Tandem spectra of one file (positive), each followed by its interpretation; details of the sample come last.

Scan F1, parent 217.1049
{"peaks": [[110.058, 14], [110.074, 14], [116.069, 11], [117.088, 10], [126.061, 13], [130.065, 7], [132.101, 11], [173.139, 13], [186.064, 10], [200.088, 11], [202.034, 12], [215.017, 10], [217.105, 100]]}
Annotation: Best ion formula, uncertain: C10H17O5+. A better scan would help confirm this. RT 48 s.

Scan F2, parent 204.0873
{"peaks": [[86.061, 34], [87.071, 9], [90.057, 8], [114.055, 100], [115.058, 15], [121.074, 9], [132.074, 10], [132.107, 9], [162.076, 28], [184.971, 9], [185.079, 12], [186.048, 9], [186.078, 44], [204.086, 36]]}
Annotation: Likely formula C8H13NO5 ([M+H]+, ion C8H14NO5+). RT 49 s.
Annotated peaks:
- 86.061 = C4H8NO+
- 90.057 = C3H8NO2+
- 114.055 = C5H8NO2+ (loss of C3H6O3)
- 162.076 = C6H12NO4+ (loss of C2H2O)
- 186.078 = C8H12NO4+ (loss of H2O)
- 204.086 = C8H14NO5+ precursor

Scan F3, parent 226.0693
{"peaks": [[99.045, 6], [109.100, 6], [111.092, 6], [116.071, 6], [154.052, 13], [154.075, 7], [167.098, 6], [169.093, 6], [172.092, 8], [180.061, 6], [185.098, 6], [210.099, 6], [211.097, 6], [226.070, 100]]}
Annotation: Best ion formula, uncertain: C8H13NNaO5+. This ion alone may not settle the call. RT 49 s.

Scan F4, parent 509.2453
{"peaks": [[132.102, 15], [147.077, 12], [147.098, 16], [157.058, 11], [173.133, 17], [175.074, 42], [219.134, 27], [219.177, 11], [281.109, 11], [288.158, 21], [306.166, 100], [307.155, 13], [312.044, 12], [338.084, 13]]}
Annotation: Neutral losses: C8H13NO5 to 306.166. RT 52 s.

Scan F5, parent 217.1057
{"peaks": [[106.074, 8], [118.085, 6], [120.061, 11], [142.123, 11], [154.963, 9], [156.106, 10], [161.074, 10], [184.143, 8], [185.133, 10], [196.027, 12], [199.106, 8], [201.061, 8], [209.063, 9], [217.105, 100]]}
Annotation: Best ion formula, uncertain: C10H17O5+. A better scan would help confirm this. RT 53 s.

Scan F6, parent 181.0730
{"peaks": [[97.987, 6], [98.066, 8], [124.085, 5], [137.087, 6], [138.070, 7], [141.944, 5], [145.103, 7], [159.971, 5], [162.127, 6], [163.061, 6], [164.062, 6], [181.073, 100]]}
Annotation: Best ion formula, uncertain: C7H9N4O2+. RT 53 s.

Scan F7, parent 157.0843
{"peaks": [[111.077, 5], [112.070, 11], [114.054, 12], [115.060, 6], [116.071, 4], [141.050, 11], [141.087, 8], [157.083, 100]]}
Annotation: Best ion formula, uncertain: C6H14NaO3+. A better scan would help confirm this. RT 55 s.

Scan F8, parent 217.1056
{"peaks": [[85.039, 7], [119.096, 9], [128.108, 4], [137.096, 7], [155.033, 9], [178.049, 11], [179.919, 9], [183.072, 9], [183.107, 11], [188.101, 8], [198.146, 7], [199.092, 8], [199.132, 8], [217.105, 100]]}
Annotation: Best ion formula, uncertain: C10H17O5+. A better scan would help confirm this. RT 56 s.

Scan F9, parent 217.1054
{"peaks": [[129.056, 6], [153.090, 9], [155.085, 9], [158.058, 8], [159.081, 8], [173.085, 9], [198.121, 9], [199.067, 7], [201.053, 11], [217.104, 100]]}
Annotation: Best ion formula, uncertain: C10H17O5+. A better scan would help confirm this. RT 56 s.

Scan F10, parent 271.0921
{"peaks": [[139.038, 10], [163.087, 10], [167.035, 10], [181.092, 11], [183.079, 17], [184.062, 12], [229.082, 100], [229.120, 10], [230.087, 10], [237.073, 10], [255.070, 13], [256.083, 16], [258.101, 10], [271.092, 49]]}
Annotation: Neutral losses: C2H2O to 229.082. Ranked ion formulas (unconfirmed): C11H15N2O6+ 0.58. If right, neutral C11H14N2O6, [M+H]+. Assuming C11H15N2O6+: fragments: 229.082 C9H13N2O5+, 184.062 C8H10NO4+, 167.035 C8H7O4+, 163.087 C9H11N2O+, 139.038 C7H7O3+. RT 60 s.

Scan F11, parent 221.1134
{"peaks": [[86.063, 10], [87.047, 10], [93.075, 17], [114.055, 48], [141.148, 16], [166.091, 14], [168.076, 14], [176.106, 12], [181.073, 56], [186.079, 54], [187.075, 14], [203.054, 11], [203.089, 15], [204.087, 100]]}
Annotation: Best ion formula, uncertain: C8H17N2O5+. This ion alone may not settle the call. RT 61 s.

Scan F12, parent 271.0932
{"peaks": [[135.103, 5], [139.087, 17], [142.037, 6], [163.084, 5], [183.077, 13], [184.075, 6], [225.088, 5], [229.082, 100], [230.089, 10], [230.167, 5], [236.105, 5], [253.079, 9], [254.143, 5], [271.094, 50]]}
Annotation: Neutral losses: C2H2O to 229.082. Ranked ion formulas (unconfirmed): C11H15N2O6+ 0.65. If right, neutral C11H14N2O6, [M+H]+. Assuming C11H15N2O6+: fragment formulas: 253.079 C11H13N2O5+, 229.082 C9H13N2O5+, 225.088 C10H13N2O4+, 183.077 C8H11N2O3+, 139.087 C7H11N2O+. RT 63 s.

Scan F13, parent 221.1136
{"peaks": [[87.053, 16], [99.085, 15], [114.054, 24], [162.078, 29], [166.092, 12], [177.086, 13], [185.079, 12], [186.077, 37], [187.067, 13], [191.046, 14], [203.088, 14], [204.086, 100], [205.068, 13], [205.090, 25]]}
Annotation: Neutral losses: NH3 to 204.086, H2O + NH3 to 186.077. Ranked ion formulas (unconfirmed): C8H17N2O5+ 0.49. RT 64 s.

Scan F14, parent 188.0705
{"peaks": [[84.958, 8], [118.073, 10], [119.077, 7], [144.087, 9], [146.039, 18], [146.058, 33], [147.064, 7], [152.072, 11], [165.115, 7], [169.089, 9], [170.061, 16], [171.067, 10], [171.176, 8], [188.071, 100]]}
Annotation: Best ion formula, uncertain: C11H10NO2+. RT 68 s.

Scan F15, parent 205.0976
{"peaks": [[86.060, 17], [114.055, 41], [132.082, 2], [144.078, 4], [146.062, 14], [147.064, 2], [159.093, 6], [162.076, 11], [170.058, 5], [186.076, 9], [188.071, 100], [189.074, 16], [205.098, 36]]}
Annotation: Tentatively Tryptophan, NC(Cc1c[nH]c2ccccc12)C(=O)O (C11H12N2O2, [M+H]+). Class: Indoles and derivatives. RT 69 s.
Annotated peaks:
- 86.060 = C4H8NO+
- 114.055 = C5H8NO2+ (loss of C6H5N)
- 146.062 = C9H8NO+ (loss of C2H5NO)
- 159.093 = C10H11N2+ (loss of CH2O2)
- 170.058 = C11H8NO+ (loss of H2O + NH3)
- 188.071 = C11H10NO2+ (loss of NH3)
- 205.098 = C11H13N2O2+ precursor
Candidates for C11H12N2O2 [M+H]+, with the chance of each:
- Tryptophan, NC(Cc1c[nH]c2ccccc12)C(=O)O (0.64)
- 2-(1H-indol-3-ylmethylamino)acetic acid, O=C(O)CNCc1c[nH]c2ccccc12 (0.18)
- something else (0.18)

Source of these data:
Source: Homo sapiens
MS platform: maXis
Method: reverse phase C18, positive ESI, Maxis Impact II
Time: Week 9
Clinical group: healthy
Material: skin swab, lower back
Title: Lululemon clothes study
